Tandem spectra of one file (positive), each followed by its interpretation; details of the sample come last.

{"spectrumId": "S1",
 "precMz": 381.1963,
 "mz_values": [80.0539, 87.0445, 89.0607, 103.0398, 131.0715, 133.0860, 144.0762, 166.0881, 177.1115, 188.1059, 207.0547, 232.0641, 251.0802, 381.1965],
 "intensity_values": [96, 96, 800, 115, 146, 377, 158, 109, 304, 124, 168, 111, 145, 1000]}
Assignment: Fragments with one fitting formula: 144.0762 C5H10N3O2+, 133.0860 C6H13O3+, 87.0445 C4H7O2+. It comes off at 2.4 min.

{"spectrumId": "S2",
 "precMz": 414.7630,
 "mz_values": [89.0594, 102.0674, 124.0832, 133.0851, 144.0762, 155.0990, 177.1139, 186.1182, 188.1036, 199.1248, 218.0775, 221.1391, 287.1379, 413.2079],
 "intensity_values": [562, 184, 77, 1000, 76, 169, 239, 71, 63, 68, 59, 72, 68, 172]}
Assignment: Fragments with one fitting formula: 144.0762 C5H10N3O2+, 89.0594 C4H9O2+. It comes off at 2.5 min.

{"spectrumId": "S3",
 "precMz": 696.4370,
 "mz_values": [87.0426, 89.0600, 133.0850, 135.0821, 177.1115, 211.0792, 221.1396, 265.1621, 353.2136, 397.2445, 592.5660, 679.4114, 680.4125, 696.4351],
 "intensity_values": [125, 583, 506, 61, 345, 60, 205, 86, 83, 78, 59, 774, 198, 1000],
 "ann": ["", "C4H9O2+", "C6H13O3+", "", "C8H17O4+", "", "", "", "C26H27N+•", "", "", "C30H63O16+", "", "C30H66NO16+ (precursor)"]}
Assignment: Likely HO-PEG15-OH, OCCOCCOCCOCCOCCOCCOCCOCCOCCOCCOCCOCCOCCOCCOCCO or a close isomer (C30H62O16, [M+NH4]+). This scan alone may not settle the call. Confidence 0.76. It comes off at 2.4 min.
Candidates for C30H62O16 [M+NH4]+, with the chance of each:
  HO-PEG15-OH, OCCOCCOCCOCCOCCOCCOCCOCCOCCOCCOCCOCCOCCOCCOCCO (0.47)
  none of these (0.53)

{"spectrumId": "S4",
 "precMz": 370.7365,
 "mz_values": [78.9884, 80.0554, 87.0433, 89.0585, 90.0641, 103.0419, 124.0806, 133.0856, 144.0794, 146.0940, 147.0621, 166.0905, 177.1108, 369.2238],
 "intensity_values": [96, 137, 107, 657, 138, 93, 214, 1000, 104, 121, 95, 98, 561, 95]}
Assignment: Not annotated. It comes off at 2.4 min.

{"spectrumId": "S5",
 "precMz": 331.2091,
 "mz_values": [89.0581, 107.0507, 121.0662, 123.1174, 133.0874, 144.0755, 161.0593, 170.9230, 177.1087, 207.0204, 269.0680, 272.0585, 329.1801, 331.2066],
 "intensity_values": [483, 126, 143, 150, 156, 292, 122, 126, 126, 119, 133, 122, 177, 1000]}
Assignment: Fragments with one fitting formula: 123.1174 C9H15+. It comes off at 2.2 min.

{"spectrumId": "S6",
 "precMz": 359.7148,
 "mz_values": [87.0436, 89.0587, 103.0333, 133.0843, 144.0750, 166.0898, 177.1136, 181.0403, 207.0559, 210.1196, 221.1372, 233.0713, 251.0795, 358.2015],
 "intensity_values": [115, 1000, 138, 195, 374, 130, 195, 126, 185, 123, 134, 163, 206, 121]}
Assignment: Fragments with one fitting formula: 87.0436 C4H7O2+. It comes off at 2.4 min.

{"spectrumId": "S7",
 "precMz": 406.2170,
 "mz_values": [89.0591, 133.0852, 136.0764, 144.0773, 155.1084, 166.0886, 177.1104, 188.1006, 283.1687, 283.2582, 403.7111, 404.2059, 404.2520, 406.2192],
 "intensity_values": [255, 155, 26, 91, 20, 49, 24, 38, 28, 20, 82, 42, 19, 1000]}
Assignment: Fragments with one fitting formula: 136.0764 C8H10NO+, 89.0591 C4H9O2+. It comes off at 2.4 min.

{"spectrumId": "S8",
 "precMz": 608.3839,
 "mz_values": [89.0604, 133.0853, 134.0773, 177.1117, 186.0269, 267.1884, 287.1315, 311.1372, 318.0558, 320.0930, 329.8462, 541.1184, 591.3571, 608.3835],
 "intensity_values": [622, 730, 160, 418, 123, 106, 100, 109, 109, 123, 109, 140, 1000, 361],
 "ann": ["C4H9O2+ from *CCOCCO", "C6H13O3+ from *CCOCCOCCO", "", "C8H17O4+ from *CCOCCOCCOCCO", "", "", "", "C15H21NO6+•", "", "", "", "", "C26H55O14+", "C26H58NO14+ (precursor)"]}
Assignment: [M+NH4]+ of C26H54O14, probably HO-PEG13-OH, OCCOCCOCCOCCOCCOCCOCCOCCOCCOCCOCCOCCOCCO. Likely class: Organooxygen compounds. Confidence 0.83. It comes off at 2.0 min.
Candidates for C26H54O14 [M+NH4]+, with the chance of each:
  HO-PEG13-OH, OCCOCCOCCOCCOCCOCCOCCOCCOCCOCCOCCOCCOCCO (0.83)
  none of these (0.17)

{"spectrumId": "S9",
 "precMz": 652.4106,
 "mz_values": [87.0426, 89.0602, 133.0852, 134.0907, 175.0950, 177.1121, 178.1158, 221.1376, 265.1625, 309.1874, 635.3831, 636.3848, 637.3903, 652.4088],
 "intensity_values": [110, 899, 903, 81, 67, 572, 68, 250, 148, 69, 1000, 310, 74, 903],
 "ann": ["", "C4H9O2+ from *CCOCCO", "C6H13O3+ from *CCOCCOCCO", "", "", "C8H17O4+ from *CCOCCOCCOCCO", "", "C10H21O5+ from *CCOCCOCCOCCOCCO", "", "", "C28H59O15+", "", "", "C28H62NO15+ (precursor)"]}
Assignment: [M+NH4]+ of C28H58O15, probably HO-PEG14-OH, OCCOCCOCCOCCOCCOCCOCCOCCOCCOCCOCCOCCOCCOCCO. Likely class: Organooxygen compounds. Confidence 0.85. It comes off at 2.3 min.
Candidates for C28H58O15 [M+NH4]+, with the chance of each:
  HO-PEG14-OH, OCCOCCOCCOCCOCCOCCOCCOCCOCCOCCOCCOCCOCCOCCO (0.85)
  none of these (0.15)

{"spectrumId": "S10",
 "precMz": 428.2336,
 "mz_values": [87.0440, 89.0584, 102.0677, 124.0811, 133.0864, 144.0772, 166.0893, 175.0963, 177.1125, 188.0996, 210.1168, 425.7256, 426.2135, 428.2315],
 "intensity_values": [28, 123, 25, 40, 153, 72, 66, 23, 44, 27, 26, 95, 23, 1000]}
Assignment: Fragments with one fitting formula: 133.0864 C6H13O3+, 87.0440 C4H7O2+. It comes off at 2.5 min.

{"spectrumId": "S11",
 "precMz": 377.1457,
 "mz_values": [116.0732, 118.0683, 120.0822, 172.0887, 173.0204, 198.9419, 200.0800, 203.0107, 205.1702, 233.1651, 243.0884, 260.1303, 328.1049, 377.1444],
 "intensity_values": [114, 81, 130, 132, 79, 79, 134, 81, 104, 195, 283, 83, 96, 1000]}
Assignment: [M+H]+ of C17H20N4O6; best candidate, uncertain: Riboflavin, Cc1cc2nc3c(=O)[nH]c(=O)nc-3n(CC(O)C(O)C(O)CO)c2cc1C. It comes off at 1.3 min.

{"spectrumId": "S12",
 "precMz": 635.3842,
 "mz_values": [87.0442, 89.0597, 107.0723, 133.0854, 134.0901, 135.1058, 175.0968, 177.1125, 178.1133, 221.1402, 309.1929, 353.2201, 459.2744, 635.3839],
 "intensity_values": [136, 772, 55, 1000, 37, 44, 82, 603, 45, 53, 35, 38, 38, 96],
 "ann": ["C4H7O2+", "C4H9O2+ from *CCOCCO", "", "C6H13O3+ from *CCOCCOCCO", "", "", "C8H15O4+", "C8H17O4+ from *CCOCCOCCOCCO", "", "", "", "", "", "C28H59O15+ (precursor)"]}
Assignment: [M+H]+ of C28H58O15, probably HO-PEG14-OH, OCCOCCOCCOCCOCCOCCOCCOCCOCCOCCOCCOCCOCCOCCO. Likely class: Organooxygen compounds. Confidence 0.79. It comes off at 2.3 min.
Candidates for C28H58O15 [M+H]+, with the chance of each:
  HO-PEG14-OH, OCCOCCOCCOCCOCCOCCOCCOCCOCCOCCOCCOCCOCCOCCO (0.79)
  none of these (0.21)

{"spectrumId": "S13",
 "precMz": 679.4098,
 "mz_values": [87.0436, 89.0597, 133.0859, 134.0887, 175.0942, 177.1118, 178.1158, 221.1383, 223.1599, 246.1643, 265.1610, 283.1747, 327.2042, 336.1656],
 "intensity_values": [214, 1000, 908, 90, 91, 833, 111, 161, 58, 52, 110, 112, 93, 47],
 "ann": ["C4H7O2+", "C4H9O2+", "C6H13O3+", "", "", "C8H17O4+", "", "C10H21O5+", "", "", "", "C12H27O7+", "", ""]}
Assignment: [M+H]+ of C30H62O16; best candidate, uncertain: HO-PEG15-OH, OCCOCCOCCOCCOCCOCCOCCOCCOCCOCCOCCOCCOCCOCCOCCO. Confidence 0.67. It comes off at 2.3 min.
Candidates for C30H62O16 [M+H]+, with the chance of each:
  HO-PEG15-OH, OCCOCCOCCOCCOCCOCCOCCOCCOCCOCCOCCOCCOCCOCCOCCO (0.67)
  none of these (0.33)

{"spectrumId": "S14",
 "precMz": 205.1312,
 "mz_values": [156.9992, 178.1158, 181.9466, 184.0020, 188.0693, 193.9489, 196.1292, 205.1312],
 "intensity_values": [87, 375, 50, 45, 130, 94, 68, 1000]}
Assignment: Ion formula C10H18N2NaO+; adduct and structure open. This scan alone may not settle the call. It comes off at 1.9 min.

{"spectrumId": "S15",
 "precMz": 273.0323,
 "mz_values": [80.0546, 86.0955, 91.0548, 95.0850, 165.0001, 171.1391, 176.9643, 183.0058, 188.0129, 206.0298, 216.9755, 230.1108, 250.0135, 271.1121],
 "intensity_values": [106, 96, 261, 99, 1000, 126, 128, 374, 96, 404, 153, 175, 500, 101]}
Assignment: Fragments with one fitting formula: 91.0548 C7H7+. It comes off at 1.8 min.

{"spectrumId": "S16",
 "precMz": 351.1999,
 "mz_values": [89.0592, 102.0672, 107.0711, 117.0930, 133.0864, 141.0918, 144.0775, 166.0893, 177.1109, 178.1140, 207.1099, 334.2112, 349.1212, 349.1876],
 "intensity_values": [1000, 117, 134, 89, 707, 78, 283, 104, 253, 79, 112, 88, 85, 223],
 "ann": ["C4H9O2+", "", "C4H11O3+", "", "C6H13O3+", "C8H13O2+", "", "", "", "", "", "", "", ""]}
Assignment: Ion formula probably C16H31O8+. This scan alone may not settle the call. Confidence 0.70. It comes off at 2.4 min.
Candidates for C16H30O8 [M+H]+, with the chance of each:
  OCCOCCOCCOCC#CCOCCOCCOCCO (0.06)
  C#COCCOCCOCCOCCOCCOCCOCCO (0.04)
  none of these (0.90)

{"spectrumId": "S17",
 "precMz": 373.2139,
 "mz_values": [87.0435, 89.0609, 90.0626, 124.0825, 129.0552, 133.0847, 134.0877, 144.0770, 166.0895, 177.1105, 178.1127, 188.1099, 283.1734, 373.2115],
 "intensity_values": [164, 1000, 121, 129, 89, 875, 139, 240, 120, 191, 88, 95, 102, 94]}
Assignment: Fragments with one fitting formula: 129.0552 C6H9O3+, 87.0435 C4H7O2+. It comes off at 2.4 min.

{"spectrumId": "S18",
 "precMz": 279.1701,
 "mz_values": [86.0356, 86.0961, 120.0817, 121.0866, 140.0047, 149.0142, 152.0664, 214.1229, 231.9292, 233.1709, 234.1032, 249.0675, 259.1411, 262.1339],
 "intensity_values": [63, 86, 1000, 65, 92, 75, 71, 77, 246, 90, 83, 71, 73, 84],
 "ann": ["", "C5H12N+", "C8H10N+", "", "", "", "", "C14H16NO+", "", "", "", "", "", ""]}
Assignment: Tentatively Phenylalanylisoleucine, CCC(C)C(NC(=O)C(N)Cc1ccccc1)C(=O)O or a related isomer (C15H22N2O3, [M+H]+). Likely class: Carboxylic acids and derivatives. Confidence 0.58. It comes off at 1.5 min.
Candidates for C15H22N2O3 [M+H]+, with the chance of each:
  Phenylalanylisoleucine, CCC(C)C(NC(=O)C(N)Cc1ccccc1)C(=O)O (0.14)
  H-Phe-Leu-OH, CC(C)CC(NC(=O)C(N)Cc1ccccc1)C(=O)O (0.04)
  none of these (0.82)

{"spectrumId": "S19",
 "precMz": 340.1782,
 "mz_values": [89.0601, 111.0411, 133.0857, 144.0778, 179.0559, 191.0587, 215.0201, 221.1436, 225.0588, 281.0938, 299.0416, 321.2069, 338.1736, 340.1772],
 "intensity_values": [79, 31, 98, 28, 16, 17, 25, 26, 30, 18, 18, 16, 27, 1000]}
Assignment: Fragments with one fitting formula: 133.0857 C6H13O3+, 89.0601 C4H9O2+. It comes off at 2.3 min.

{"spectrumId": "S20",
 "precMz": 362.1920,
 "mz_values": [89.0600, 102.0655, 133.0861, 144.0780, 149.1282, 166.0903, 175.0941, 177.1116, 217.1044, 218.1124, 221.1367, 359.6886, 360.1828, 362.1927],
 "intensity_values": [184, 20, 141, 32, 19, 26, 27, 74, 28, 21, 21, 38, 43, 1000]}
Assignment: Fragments with one fitting formula: 149.1282 C6H17N2O2+, 133.0861 C6H13O3+, 102.0655 C3H8N3O+, 89.0600 C4H9O2+. Candidate ion formulas, none certain: C15H28N3O7+ (score 0.50, explains 57%). It comes off at 2.4 min.

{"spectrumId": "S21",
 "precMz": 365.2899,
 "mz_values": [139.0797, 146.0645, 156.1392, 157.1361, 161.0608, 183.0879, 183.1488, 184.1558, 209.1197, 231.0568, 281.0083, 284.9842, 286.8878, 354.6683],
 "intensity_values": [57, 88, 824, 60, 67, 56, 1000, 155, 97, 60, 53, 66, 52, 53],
 "ann": ["", "", "C9H18NO+", "", "", "C7H11N4O2+", "C10H19N2O+", "", "", "", "", "", "", ""]}
Assignment: Ion formula probably C20H37N4O2+. This scan alone may not settle the call. Confidence 0.80. It comes off at 1.6 min.

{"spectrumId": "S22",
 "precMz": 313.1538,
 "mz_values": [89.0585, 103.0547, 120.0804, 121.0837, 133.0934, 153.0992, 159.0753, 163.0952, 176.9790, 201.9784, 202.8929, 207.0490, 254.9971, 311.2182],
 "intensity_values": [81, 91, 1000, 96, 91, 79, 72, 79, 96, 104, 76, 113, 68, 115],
 "ann": ["", "C8H7+", "C8H10N+", "", "", "", "", "", "", "", "", "", "", ""]}
Assignment: Tentatively Phe-Phe, NC(Cc1ccccc1)C(=O)NC(Cc1ccccc1)C(=O)O or a related isomer (C18H20N2O3, [M+H]+). Likely class: Carboxylic acids and derivatives. Confidence 0.58. It comes off at 2.2 min.
Candidates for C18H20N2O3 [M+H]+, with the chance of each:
  Phe-Phe, NC(Cc1ccccc1)C(=O)NC(Cc1ccccc1)C(=O)O (0.58)
  none of these (0.42)

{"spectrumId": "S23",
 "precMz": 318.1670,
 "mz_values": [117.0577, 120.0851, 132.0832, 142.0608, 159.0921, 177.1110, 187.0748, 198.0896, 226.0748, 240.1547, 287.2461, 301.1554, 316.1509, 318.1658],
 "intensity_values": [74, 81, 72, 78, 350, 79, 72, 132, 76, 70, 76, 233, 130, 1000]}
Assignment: Fragments with one fitting formula: 142.0608 C5H8N3O2+. It comes off at 2.1 min.

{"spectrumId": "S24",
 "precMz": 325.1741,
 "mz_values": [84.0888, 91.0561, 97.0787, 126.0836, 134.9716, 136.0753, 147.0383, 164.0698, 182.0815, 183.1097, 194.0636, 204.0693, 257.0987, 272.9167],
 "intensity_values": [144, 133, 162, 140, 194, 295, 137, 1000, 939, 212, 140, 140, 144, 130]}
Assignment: Ion formula probably C16H25N2O5+. This scan alone may not settle the call. It comes off at 2.1 min.

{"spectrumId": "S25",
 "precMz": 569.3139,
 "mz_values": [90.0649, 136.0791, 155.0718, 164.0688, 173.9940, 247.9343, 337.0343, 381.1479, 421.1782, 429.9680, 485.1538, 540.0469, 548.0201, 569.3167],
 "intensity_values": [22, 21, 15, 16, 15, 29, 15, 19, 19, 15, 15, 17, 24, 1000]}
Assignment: Ion formula C24H50NaO13+; adduct and structure open. This ion alone may not settle the call. It comes off at 1.4 min.

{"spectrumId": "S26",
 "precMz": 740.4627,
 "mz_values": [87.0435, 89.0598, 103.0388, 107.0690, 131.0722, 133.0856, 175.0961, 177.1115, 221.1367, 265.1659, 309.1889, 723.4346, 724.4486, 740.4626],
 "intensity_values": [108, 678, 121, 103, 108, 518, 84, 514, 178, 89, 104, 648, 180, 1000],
 "ann": ["C4H7O2+", "C4H9O2+", "C4H7O3+", "", "", "C6H13O3+", "C8H15O4+", "C8H17O4+", "", "", "", "C32H67O17+", "", "C32H70NO17+ (precursor)"]}
Assignment: [M+NH4]+ of C32H66O17; best candidate, uncertain: HO-PEG16-OH, OCCOCCOCCOCCOCCOCCOCCOCCOCCOCCOCCOCCOCCOCCOCCOCCO. Likely class: Organooxygen compounds. Confidence 0.65. It comes off at 2.4 min.
Candidates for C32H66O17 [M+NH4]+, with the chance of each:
  HO-PEG16-OH, OCCOCCOCCOCCOCCOCCOCCOCCOCCOCCOCCOCCOCCOCCOCCOCCO (0.65)
  none of these (0.35)

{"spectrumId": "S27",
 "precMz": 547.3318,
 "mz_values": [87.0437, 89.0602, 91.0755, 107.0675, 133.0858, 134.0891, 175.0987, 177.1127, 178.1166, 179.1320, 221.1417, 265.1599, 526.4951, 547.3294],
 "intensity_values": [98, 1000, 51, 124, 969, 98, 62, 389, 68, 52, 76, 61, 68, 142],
 "ann": ["C4H7O2+", "C4H9O2+ from *CCOCCO", "C4H11O2+ from *CCOCCO", "", "C6H13O3+ from *CCOCCOCCO", "", "", "C8H17O4+ from *CCOCCOCCOCCO", "", "", "", "", "", "C24H51O13+ (precursor)"]}
Assignment: [M+H]+ of C24H50O13, probably dodecaethylene glycol, OCCOCCOCCOCCOCCOCCOCCOCCOCCOCCOCCOCCO. Likely class: Organooxygen compounds. Confidence 0.78. It comes off at 1.5 min.
Candidates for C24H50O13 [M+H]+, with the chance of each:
  dodecaethylene glycol, OCCOCCOCCOCCOCCOCCOCCOCCOCCOCCOCCOCCO (0.78)
  none of these (0.22)

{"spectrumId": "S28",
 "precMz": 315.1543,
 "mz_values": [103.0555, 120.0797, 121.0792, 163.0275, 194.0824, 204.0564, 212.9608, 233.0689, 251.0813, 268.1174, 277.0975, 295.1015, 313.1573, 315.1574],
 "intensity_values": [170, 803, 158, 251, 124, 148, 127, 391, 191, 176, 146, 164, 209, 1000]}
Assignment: Unknown. It comes off at 2.1 min.

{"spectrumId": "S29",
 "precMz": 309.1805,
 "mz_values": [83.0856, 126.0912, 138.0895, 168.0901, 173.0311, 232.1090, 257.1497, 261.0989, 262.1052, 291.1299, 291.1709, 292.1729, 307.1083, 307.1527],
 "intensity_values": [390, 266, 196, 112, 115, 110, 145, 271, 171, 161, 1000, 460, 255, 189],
 "ann": ["C6H11+", "C7H12NO+", "", "C8H12N2O2+•", "", "C14H16O3+•", "C12H21N2O4+", "", "", "", "C16H23N2O3+", "", "", ""]}
Assignment: C16H25N2O4+; most likely C16H24N2O4 as [M+H]+. No structure assigned. Confidence 0.80. It comes off at 2.4 min.

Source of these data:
Organism: Homo sapiens
MS platform: maXis
Preparation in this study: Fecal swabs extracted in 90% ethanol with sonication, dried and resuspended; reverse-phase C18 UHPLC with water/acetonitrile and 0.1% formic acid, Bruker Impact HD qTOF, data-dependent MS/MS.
Extract: 90% ethanol
Material: feces (swab extract)
Dataset: AMG 500 09202016
